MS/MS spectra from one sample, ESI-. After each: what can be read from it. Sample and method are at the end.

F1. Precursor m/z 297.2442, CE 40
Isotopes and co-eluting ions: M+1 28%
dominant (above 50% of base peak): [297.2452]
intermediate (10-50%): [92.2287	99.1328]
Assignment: Best ion formula, uncertain: C18H33O3-. A better scan would help confirm this. Elutes at 2.3 min.

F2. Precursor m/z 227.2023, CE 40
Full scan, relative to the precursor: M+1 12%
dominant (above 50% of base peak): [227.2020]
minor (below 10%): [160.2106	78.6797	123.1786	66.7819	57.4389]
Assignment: Composition C14H27O2-; not identified further. A better scan would help confirm this. Elutes at 2.3 min.

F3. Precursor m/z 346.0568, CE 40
dominant (above 50% of base peak): [78.9594 [O3P-]]
intermediate (10-50%): [211.0017 [C5H8O7P-]	346.0532 [precursor]	226.8639	125.9303]
Assignment: Likely adenosine 5'-monophosphate, Nc1ncnc2c1ncn2C1OC(COP(=O)(O)O)C(O)C1O or a close isomer (C10H14N5O7P, [M-H]-). Elutes at 2.2 min.
Candidates for C10H14N5O7P [M-H]-, with the chance of each: 30% 2'-Adenylic acid, Nc1ncnc2c1ncn2C1OC(CO)C(O)C1OP(=O)(O)O; 14% 3'-AMP, Nc1ncnc2c1ncn2C1OC(CO)C(OP(=O)(O)O)C1O; 9% 2'-Deoxyguanosine 5'-monophosphate, Nc1nc(O)c2ncn(C3CC(O)C(COP(=O)(O)O)O3)c2n1; 8% adenosine 5'-monophosphate, Nc1ncnc2c1ncn2C1OC(COP(=O)(O)O)C(O)C1O; 3% Alpha-adenosine monophosphate, Nc1ncnc2ncn(C3OC(COP(=O)(O)O)C(O)C3O)c12; 36% something else

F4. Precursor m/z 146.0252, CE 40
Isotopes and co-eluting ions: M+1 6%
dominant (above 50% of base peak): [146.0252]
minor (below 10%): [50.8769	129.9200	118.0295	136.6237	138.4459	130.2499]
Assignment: Best ion formula, uncertain: C8H4NO2-. A better scan would help confirm this. Elutes at 2.2 min.

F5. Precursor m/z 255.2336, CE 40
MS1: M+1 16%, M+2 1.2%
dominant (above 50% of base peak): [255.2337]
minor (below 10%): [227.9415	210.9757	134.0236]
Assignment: Best ion formula, uncertain: C16H31O2-. A better scan would help confirm this. Elutes at 2.1 min.

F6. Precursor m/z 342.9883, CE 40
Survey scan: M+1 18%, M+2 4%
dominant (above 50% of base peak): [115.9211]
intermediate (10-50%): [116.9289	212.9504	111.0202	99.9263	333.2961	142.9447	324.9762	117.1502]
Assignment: Reads as inorganic or metal-containing ion. Elutes at 2.2 min.

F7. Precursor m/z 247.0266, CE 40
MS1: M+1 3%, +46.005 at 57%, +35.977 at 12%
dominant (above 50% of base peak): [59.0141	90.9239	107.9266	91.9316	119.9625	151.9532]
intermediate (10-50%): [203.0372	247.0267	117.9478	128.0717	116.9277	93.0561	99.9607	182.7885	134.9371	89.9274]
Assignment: Reads as inorganic or metal-containing ion. Elutes at 2.3 min.

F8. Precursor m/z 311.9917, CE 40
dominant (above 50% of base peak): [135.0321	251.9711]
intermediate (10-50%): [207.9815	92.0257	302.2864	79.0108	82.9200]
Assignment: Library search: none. No confident formula. Mass differences fit C2H4O2 to 251.9711. Elutes at 2.1 min.

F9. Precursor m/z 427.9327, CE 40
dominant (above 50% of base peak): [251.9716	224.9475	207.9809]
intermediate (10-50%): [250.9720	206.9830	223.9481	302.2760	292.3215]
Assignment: Reads as inorganic or metal-containing ion. Elutes at 2.0 min.

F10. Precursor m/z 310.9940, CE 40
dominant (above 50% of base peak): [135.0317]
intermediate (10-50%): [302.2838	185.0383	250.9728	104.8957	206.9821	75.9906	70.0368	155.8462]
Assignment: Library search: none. No confident formula. Mass differences fit C2H4O2 to 250.9728. Elutes at 2.1 min.

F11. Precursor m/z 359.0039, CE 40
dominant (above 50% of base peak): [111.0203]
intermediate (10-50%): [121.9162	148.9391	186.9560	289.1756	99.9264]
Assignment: Reads as inorganic or metal-containing ion. Elutes at 2.1 min.

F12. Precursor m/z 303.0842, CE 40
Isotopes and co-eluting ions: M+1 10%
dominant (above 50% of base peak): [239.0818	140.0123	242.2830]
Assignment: Best ion formula, uncertain: C11H15N2O8-. Elutes at 2.2 min.

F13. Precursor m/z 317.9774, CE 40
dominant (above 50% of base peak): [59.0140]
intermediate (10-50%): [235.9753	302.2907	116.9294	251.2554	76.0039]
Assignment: Probably not a sample metabolite as such: salt cluster ion, C6H11NO8PNaK-. A better scan would help confirm this. Elutes at 2.1 min.

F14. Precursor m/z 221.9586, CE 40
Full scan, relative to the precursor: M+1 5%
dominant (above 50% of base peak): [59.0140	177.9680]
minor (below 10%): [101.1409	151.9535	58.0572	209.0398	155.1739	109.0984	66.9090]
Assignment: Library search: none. No confident formula. Mass differences fit CO2 to 177.9680. Elutes at 2.3 min.

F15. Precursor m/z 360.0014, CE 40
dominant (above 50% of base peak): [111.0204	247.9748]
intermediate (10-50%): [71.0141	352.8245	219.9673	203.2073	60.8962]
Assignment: Reads as inorganic or metal-containing ion. A better scan would help confirm this. Elutes at 2.1 min.

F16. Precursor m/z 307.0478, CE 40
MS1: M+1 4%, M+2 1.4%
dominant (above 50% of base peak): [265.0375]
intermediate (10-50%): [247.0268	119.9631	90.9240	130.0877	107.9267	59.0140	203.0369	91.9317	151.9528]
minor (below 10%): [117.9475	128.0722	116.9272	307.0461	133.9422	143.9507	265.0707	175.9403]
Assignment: Best ion formula, uncertain: C14H11O8-. Elutes at 2.3 min.

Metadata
Species: Mus musculus
MS platform: Thermo Q Exactive HF hybrid Orbitrap
This injection: genotype: Shank3b knockout; material: anterior cingulate cortex; treatment: KO; chromatography: Reversed phase; Thermo Hypersil GOLD aQ (100 x 2.1mm,1.9um)
Dataset: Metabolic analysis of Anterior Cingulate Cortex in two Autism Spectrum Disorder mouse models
